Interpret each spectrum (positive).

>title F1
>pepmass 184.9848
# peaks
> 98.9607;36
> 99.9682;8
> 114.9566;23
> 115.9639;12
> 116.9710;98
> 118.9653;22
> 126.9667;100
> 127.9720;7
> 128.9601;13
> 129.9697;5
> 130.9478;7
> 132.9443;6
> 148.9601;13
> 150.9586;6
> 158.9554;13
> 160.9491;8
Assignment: Likely inorganic or metal-containing ion. Retention 664 s.

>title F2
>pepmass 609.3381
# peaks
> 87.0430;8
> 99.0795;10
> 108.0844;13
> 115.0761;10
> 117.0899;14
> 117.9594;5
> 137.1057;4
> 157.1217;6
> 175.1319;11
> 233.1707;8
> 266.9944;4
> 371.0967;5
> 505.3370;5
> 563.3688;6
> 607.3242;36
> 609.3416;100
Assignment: Fragments with one fitting formula: 115.0761 C6H11O2+, 87.0430 C4H7O2+. Retention 639 s.

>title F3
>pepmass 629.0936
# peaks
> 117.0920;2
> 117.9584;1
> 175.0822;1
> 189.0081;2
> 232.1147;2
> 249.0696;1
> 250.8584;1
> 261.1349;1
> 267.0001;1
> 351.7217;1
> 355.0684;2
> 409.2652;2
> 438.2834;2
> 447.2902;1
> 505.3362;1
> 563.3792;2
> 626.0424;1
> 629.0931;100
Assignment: Likely siloxane background ion. This scan alone may not settle the call. Retention 640 s.

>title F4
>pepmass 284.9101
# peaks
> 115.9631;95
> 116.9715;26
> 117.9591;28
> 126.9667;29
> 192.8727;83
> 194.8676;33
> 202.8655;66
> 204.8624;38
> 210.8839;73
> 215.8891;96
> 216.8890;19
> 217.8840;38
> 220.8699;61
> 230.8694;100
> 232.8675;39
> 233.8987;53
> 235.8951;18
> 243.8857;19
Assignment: Likely inorganic or metal-containing ion. Retention 649 s.

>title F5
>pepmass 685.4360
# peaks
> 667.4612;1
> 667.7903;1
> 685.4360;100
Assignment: Best ion formula, uncertain: C42H63NaO4P+. Another ion of the same compound would help confirm this. Retention 678 s.

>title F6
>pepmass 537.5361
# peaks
> 262.8575;1
> 281.2934;12 C18H37N2+
> 282.2782;100 C18H36NO+
> 283.2814;17
> 284.2841;2
> 299.3062;18 C18H39N2O+
> 300.3092;5
> 318.7932;9
> 319.7971;3
> 336.8009;3
> 363.7895;6
> 381.8018;3
> 408.7867;9
> 409.7878;1
> 426.7991;4
> 453.7834;6
> 471.7973;2
> 537.5362;3 C34H69N2O2+ (precursor)
Assignment: Tentatively N-[2-(hexadecanoylamino)ethyl]hexadecanamide, CCCCCCCCCCCCCCCC(=O)NCCNC(=O)CCCCCCCCCCCCCCC or a related isomer (C34H68N2O2, [M+H]+). Class: Fatty Acyls. Retention 675 s.
Chance of each structure for C34H68N2O2 [M+H]+: N-[2-(hexadecanoylamino)ethyl]hexadecanamide, CCCCCCCCCCCCCCCC(=O)NCCNC(=O)CCCCCCCCCCCCCCC: 0.66; other: 0.34

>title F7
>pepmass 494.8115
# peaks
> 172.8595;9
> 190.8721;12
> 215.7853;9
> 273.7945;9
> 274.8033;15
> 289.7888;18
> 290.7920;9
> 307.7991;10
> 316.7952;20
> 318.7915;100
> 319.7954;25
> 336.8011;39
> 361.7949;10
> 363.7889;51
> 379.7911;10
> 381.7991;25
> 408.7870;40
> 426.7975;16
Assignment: Likely inorganic or metal-containing ion. Retention 644 s.

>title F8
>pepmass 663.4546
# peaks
> 351.2241;21
> 380.2454;27
> 389.2483;17
> 409.2636;19
> 409.7700;14
> 438.2899;28
> 438.7879;21
> 439.2021;40 C26H32O4P+
> 447.2916;26
> 467.3116;19
> 467.8076;15
> 495.2675;100 C30H40O4P+
> 496.2675;51
> 496.3265;16
> 551.3290;70 C34H48O4P+
> 552.3320;21
> 607.3910;37 C38H56O4P+ loss of C4H8
> 663.4643;19
Assignment: [M+H]+ of C42H63O4P; best candidate, uncertain: Tris(2,4-di-tert-butylphenyl)phosphate, CC(C)(C)c1ccc(OP(=O)(Oc2ccc(C(C)(C)C)cc2C(C)(C)C)Oc2ccc(C(C)(C)C)cc2C(C)(C)C)c(C(C)(C)C)c1. Retention 679 s.
Chance of each structure for C42H63O4P [M+H]+: Tris(2,4-di-tert-butylphenyl)phosphate, CC(C)(C)c1ccc(OP(=O)(Oc2ccc(C(C)(C)C)cc2C(C)(C)C)Oc2ccc(C(C)(C)C)cc2C(C)(C)C)c(C(C)(C)C)c1: 0.55; tris(2,6-ditert-butylphenyl) phosphate, CC(C)(C)c1cccc(C(C)(C)C)c1OP(=O)(Oc1c(C(C)(C)C)cccc1C(C)(C)C)Oc1c(C(C)(C)C)cccc1C(C)(C)C: 0.06; tris(3,5-ditert-butylphenyl) phosphate, CC(C)(C)c1cc(OP(=O)(Oc2cc(C(C)(C)C)cc(C(C)(C)C)c2)Oc2cc(C(C)(C)C)cc(C(C)(C)C)c2)cc(C(C)(C)C)c1: 0.04; tris(3,4-ditert-butylphenyl) phosphate, CC(C)(C)c1ccc(OP(=O)(Oc2ccc(C(C)(C)C)c(C(C)(C)C)c2)Oc2ccc(C(C)(C)C)c(C(C)(C)C)c2)cc1C(C)(C)C: 0.03; other: 0.32

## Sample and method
Organism or sample type: Homo sapiens
MS platform: maXis
Preparation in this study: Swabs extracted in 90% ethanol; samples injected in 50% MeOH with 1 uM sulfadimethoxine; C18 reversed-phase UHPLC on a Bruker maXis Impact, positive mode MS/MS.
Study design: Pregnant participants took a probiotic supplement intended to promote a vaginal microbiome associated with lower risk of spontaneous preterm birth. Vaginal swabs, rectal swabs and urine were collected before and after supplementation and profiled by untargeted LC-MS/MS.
Run details: treatment: before probiotic supplement; clinical group: pregnant; material: vaginal swab; method: C18 RP-UHPLC, positive, Bruker maXis Impact
Dataset: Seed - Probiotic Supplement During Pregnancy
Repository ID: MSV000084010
